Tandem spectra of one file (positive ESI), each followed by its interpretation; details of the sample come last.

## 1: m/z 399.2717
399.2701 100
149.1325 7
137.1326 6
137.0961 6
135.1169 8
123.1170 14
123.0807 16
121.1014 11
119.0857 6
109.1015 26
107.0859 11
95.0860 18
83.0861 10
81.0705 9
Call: By mass alone: 149.1325 C11H17+, 137.1326 C10H17+, 119.0857 C9H11+, 109.1015 C8H13+, 107.0859 C8H11+, 95.0860 C7H11+, 83.0861 C6H11+, 81.0705 C6H9+. Candidate ion formulas, none certain: C20H40NaO6+ (score 0.12, explains 96%); C26H39OS+ (score 0.10, explains 96%). RT = 647 s

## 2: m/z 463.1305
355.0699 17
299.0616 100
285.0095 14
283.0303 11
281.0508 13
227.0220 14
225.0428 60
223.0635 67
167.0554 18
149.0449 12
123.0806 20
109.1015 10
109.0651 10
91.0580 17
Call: By mass alone: 149.0449 C5H9O5+, 109.1015 C8H13+, 109.0651 C7H9O+. RT = 651 s

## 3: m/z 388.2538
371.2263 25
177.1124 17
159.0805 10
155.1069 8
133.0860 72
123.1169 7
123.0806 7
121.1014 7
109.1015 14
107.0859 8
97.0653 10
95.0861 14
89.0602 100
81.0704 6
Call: Likely Octaethylene glycol, OCCOCCOCCOCCOCCOCCOCCOCCO or a close isomer (C16H34O9, [M+NH4]+). Likely class: Organooxygen compounds. RT = 654 s.
Peak formulas, by exact mass: 81.0704 C6H9+ | 89.0602 C4H9O2+ | 95.0861 C7H11+ | 97.0653 C6H9O+ | 107.0859 C8H11+ | 109.1015 C8H13+ | 155.1069 C9H15O2+ | 159.0805 C11H11O+ | 177.1124 C8H17O4+
Structure candidates for C16H34O9 [M+NH4]+, most likely first: Octaethylene glycol, OCCOCCOCCOCCOCCOCCOCCOCCO (48%) | not listed (52%)

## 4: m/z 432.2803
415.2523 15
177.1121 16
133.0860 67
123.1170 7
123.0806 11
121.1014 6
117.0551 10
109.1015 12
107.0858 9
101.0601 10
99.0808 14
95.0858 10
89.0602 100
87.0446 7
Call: Likely Nonaethylene glycol, OCCOCCOCCOCCOCCOCCOCCOCCOCCO or a close isomer (C18H38O10, [M+NH4]+). Likely class: Organooxygen compounds. RT = 658 s.
Peak formulas, by exact mass: 87.0446 C4H7O2+ | 89.0602 C4H9O2+ | 95.0858 C7H11+ | 99.0808 C6H11O+ | 101.0601 C5H9O2+ | 107.0858 C8H11+ | 109.1015 C8H13+ | 117.0551 C5H9O3+ | 177.1121 C8H17O4+
Structure candidates for C18H38O10 [M+NH4]+, most likely first: Nonaethylene glycol, OCCOCCOCCOCCOCCOCCOCCOCCOCCO (41%) | not listed (59%)

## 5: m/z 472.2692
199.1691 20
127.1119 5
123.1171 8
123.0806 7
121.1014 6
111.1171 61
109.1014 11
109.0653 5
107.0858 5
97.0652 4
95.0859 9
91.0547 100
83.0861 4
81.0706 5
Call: Tentatively CC(C)C(=O)OCC(C)(C)C(OC(=O)c1ccccc1C(=O)OCc1ccccc1)C(C)C or a related isomer (C27H34O6, [M+NH4]+). Likely class: Benzene and substituted derivatives. RT = 661 s.
Peak formulas, by exact mass: 81.0706 C6H9+ | 83.0861 C6H11+ | 91.0547 C7H7+ | 95.0859 C7H11+ | 107.0858 C8H11+ | 109.0653 C7H9O+ | 109.1014 C8H13+ | 111.1171 C8H15+ | 127.1119 C8H15O+ | 199.1691 C12H23O2+
Structure candidates for C27H34O6 [M+NH4]+, most likely first: CC(C)C(=O)OCC(C)(C)C(OC(=O)c1ccccc1C(=O)OCc1ccccc1)C(C)C (51%) | CCC(OC(=O)c1ccccc1C(=O)OCc1ccccc1)C(C)C(C)(C)OC(=O)C(C)C (3%) | not listed (46%)

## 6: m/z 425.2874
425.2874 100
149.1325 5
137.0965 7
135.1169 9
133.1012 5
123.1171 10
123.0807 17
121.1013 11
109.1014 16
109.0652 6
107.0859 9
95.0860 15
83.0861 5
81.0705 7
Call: By mass alone: 149.1325 C11H17+, 109.1014 C8H13+, 109.0652 C7H9O+, 107.0859 C8H11+, 95.0860 C7H11+, 83.0861 C6H11+, 81.0705 C6H9+. Candidate ion formulas, none certain: C22H42NaO6+ (score 0.12, explains 96%). RT = 664 s

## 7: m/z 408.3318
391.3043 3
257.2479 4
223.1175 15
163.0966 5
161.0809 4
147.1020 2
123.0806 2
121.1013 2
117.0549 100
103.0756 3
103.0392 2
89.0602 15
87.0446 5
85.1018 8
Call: Likely methyl 2-[2-[2-(2-dodecoxyethoxy)ethoxy]ethoxy]acetate, CCCCCCCCCCCCOCCOCCOCCOCC(=O)OC or a close isomer (C21H42O6, [M+NH4]+). Likely class: Carboxylic acids and derivatives. RT = 665 s.
Peak formulas, by exact mass: 85.1018 C6H13+ | 87.0446 C4H7O2+ | 117.0549 C5H9O3+ | 161.0809 C7H13O4+ | 163.0966 C7H15O4+ | 223.1175 C9H19O6+ (C12H27N lost)
Structure candidates for C21H42O6 [M+NH4]+, most likely first: methyl 2-[2-[2-(2-dodecoxyethoxy)ethoxy]ethoxy]acetate, CCCCCCCCCCCCOCCOCCOCCOCC(=O)OC (73%) | not listed (27%)

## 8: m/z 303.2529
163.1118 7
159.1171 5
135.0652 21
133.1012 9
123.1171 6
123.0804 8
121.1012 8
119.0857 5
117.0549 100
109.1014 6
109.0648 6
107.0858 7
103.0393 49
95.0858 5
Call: Ion C17H35O4+, likely [M+H]+ of C17H34O4; structure open. RT = 670 s.
Peak formulas, by exact mass: 95.0858 C7H11+ | 103.0393 C4H7O3+ | 107.0858 C8H11+ (C9H24O4 lost) | 109.0648 C7H9O+ (C10H26O3 lost) | 109.1014 C8H13+ (C9H22O4 lost) | 117.0549 C5H9O3+ (C12H26O lost) | 119.0857 C9H11+ (C8H24O4 lost) | 159.1171 C12H15+ (C5H20O4 lost) | 163.1118 C11H15O+ (C6H20O3 lost)

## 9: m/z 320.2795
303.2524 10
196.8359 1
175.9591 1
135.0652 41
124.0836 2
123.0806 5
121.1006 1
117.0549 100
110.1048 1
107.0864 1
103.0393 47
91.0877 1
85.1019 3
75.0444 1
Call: Tentatively methyl 2-(2-dodecoxyethoxy)acetate, CCCCCCCCCCCCOCCOCC(=O)OC or a related isomer (C17H34O4, [M+NH4]+). RT = 671 s.
Peak formulas, by exact mass: 103.0393 C4H7O3+ | 117.0549 C5H9O3+
Structure candidates for C17H34O4 [M+NH4]+, most likely first: methyl 2-(2-dodecoxyethoxy)acetate, CCCCCCCCCCCCOCCOCC(=O)OC (42%) | not listed (58%)

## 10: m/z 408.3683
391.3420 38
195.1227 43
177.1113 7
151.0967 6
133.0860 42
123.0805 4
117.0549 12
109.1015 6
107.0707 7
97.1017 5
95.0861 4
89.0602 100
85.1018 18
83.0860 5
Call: Tentatively 2-[2-[2-(2-tetradecoxyethoxy)ethoxy]ethoxy]ethanol, CCCCCCCCCCCCCCOCCOCCOCCOCCO or a related isomer (C22H46O5, [M+NH4]+). Likely class: Organooxygen compounds. RT = 675 s.
Peak formulas, by exact mass: 83.0860 C6H11+ | 85.1018 C6H13+ | 97.1017 C7H13+ | 107.0707 C4H11O3+ | 109.1015 C8H13+ | 117.0549 C5H9O3+ | 151.0967 C6H15O4+ | 195.1227 C8H19O5+ | 391.3420 C22H47O5+ (NH3 lost)
Structure candidates for C22H46O5 [M+NH4]+, most likely first: 2-[2-[2-(2-tetradecoxyethoxy)ethoxy]ethoxy]ethanol, CCCCCCCCCCCCCCOCCOCCOCCOCCO (68%) | not listed (32%)

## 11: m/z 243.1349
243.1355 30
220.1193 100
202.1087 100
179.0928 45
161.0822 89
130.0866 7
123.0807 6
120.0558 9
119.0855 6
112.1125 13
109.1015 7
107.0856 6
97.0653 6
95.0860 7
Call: The ion is C12H15N6+. Another ion of the same compound would help confirm this. RT = 725 s.
Peak formulas, by exact mass: 95.0860 C7H11+ (C5H4N6 lost) | 107.0856 C8H11+ (C4H4N6 lost) | 109.1015 C8H13+ (C4H2N6 lost) | 120.0558 C6H6N3+ (C6H9N3 lost) | 161.0822 C8H9N4+ (C4H6N2 lost) | 202.1087 C10H12N5+ (C2H3N lost) | 243.1355 C12H15N6+ precursor

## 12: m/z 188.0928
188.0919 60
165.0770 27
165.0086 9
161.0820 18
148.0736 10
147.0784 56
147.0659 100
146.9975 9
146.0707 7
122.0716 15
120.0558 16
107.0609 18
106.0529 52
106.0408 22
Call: Neutral losses: HCN to 161.0820. By mass alone: 147.0659 C6H11O4+, 122.0716 C6H8N3+, 120.0558 C6H6N3+, 107.0609 C6H7N2+. RT = 727 s

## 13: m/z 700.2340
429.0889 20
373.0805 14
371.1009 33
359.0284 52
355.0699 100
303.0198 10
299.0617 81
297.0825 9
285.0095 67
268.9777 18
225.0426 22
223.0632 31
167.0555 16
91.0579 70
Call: Likely siloxane background ion. RT = 730 s

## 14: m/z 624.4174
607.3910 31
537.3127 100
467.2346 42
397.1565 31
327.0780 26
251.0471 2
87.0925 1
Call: Ion C38H59NO4P+, likely [M+NH4]+ of C38H55O4P; structure open. RT = 731 s.
Peak formulas, by exact mass: 327.0780 C18H16O4P+ | 397.1565 C23H26O4P+ | 467.2346 C28H36O4P+ (C10H23N lost) | 537.3127 C33H46O4P+ (C5H13N lost) | 607.3910 C38H56O4P+ (NH3 lost)
Structure candidates for C38H55O4P [M+NH4]+, most likely first: CCC(C)(C)c1ccc(OP(=O)(Oc2ccccc2)Oc2ccc(C(C)(C)CC)cc2C(C)(C)CC)c(C(C)(C)CC)c1 (in silico) (12%) | CCC(C)(C)c1ccc(OP(=O)(Oc2ccc(C(C)(C)CC)cc2)Oc2ccc(C(C)(C)CC)cc2C(C)(C)CC)cc1 (in silico) (3%) | not listed (85%)

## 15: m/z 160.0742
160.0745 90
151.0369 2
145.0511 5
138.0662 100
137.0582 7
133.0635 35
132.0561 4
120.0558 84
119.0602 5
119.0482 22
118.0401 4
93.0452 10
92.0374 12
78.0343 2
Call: Neutral losses: HCN to 133.0635. By mass alone: 145.0511 C7H5N4+, 120.0558 C6H6N3+, 93.0452 C5H5N2+. RT = 732 s

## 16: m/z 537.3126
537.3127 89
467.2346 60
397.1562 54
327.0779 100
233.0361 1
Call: Ion C33H46O4P+, likely [M+H]+ of C33H45O4P; structure open. Likely class: Organic phosphoric acids and derivatives. RT = 733 s.
Peak formulas, by exact mass: 327.0779 C18H16O4P+ | 397.1562 C23H26O4P+ (C10H20 lost) | 467.2346 C28H36O4P+ (C5H10 lost) | 537.3127 C33H46O4P+ precursor
Structure candidates for C33H45O4P [M+H]+, most likely first: tris[4-(2-methylbutan-2-yl)phenyl] phosphate, CCC(C)(C)c1ccc(OP(=O)(Oc2ccc(C(C)(C)CC)cc2)Oc2ccc(C(C)(C)CC)cc2)cc1 (49%) | tris[2-(2-methylbutan-2-yl)phenyl] phosphate, CCC(C)(C)c1ccccc1OP(=O)(Oc1ccccc1C(C)(C)CC)Oc1ccccc1C(C)(C)CC (3%) | tris(4-pentan-3-ylphenyl) phosphate, CCC(CC)c1ccc(OP(=O)(Oc2ccc(C(CC)CC)cc2)Oc2ccc(C(CC)CC)cc2)cc1 (3%) | not listed (45%)

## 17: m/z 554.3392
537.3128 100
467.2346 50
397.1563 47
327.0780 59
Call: Ion formula probably C33H49NO4P+. RT = 733 s.
Peak formulas, by exact mass: 327.0780 C18H16O4P+ | 397.1563 C23H26O4P+ (C10H23N lost) | 467.2346 C28H36O4P+ (C5H13N lost) | 537.3128 C33H46O4P+ (NH3 lost)
Structure candidates for C33H45O4P [M+NH4]+, most likely first: tris[4-(2-methylbutan-2-yl)phenyl] phosphate, CCC(C)(C)c1ccc(OP(=O)(Oc2ccc(C(C)(C)CC)cc2)Oc2ccc(C(C)(C)CC)cc2)cc1 (46%) | tris(4-pentylphenyl) phosphate, CCCCCc1ccc(OP(=O)(Oc2ccc(CCCCC)cc2)Oc2ccc(CCCCC)cc2)cc1 (5%) | not listed (49%)

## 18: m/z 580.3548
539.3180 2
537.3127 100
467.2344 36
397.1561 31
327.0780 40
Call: Candidate ion formulas, none certain: C35H51NO4P+ (score 0.20, explains 100%). RT = 733 s

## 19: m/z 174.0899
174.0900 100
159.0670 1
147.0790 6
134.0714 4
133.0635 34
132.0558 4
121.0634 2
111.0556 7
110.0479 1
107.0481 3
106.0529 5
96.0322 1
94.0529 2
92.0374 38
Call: Neutral losses: HCN to 147.0790. By mass alone: 134.0714 C7H8N3+, 132.0558 C7H6N3+. RT = 766 s

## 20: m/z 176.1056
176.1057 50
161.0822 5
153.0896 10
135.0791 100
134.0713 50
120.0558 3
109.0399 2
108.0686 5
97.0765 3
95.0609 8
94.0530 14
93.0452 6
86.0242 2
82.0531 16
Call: By mass alone: 134.0713 C7H8N3+. RT = 771 s

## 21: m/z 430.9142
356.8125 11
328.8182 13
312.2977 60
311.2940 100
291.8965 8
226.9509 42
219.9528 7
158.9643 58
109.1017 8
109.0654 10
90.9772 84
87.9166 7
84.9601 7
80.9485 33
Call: By mass alone: 109.1017 C8H13+, 109.0654 C7H9O+. RT = 784 s

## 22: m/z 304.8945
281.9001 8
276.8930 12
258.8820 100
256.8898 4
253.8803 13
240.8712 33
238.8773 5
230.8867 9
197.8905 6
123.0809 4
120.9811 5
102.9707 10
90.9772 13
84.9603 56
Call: Likely inorganic or metal-containing ion. RT = 785 s

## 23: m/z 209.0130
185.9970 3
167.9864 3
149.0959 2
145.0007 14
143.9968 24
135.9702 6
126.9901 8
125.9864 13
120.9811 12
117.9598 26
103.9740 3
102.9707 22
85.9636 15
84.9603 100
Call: Likely inorganic or metal-containing ion. RT = 786 s

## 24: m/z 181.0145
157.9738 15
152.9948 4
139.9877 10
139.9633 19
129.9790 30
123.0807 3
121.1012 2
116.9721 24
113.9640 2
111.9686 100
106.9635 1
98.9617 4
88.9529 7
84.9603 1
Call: Likely inorganic or metal-containing ion. RT = 787 s

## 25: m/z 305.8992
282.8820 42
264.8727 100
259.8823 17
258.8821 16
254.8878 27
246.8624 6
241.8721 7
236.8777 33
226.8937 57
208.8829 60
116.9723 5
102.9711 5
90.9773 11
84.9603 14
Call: Likely inorganic or metal-containing ion. RT = 789 s

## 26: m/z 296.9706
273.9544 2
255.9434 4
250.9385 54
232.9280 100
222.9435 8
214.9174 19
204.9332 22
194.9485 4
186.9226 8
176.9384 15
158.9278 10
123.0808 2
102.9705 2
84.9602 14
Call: Likely inorganic or metal-containing ion. RT = 789 s

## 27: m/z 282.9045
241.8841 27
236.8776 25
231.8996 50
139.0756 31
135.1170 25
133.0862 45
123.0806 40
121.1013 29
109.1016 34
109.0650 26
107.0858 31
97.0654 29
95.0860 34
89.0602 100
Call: No annotation. RT = 793 s

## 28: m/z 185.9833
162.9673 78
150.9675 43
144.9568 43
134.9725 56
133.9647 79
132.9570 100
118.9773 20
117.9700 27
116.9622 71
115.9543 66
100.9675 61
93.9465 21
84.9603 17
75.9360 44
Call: Likely inorganic or metal-containing ion. RT = 794 s

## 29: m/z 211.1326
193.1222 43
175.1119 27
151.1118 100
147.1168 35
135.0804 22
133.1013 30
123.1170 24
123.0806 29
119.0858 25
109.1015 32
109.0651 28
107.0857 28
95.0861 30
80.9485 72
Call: Neutral losses: H2O to 193.1222, 2 H2O to 175.1119, C2H4O2 to 151.1118. By mass alone: 151.1118 C10H15O+, 119.0858 C9H11+, 109.1015 C8H13+, 109.0651 C7H9O+, 107.0857 C8H11+, 95.0861 C7H11+. RT = 804 s

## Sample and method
Source given for the study: environmental samples
Mass spectrometer: Q Exactive
Material: seawater dissolved organic matter
Extract: PPL solid-phase extraction
Project: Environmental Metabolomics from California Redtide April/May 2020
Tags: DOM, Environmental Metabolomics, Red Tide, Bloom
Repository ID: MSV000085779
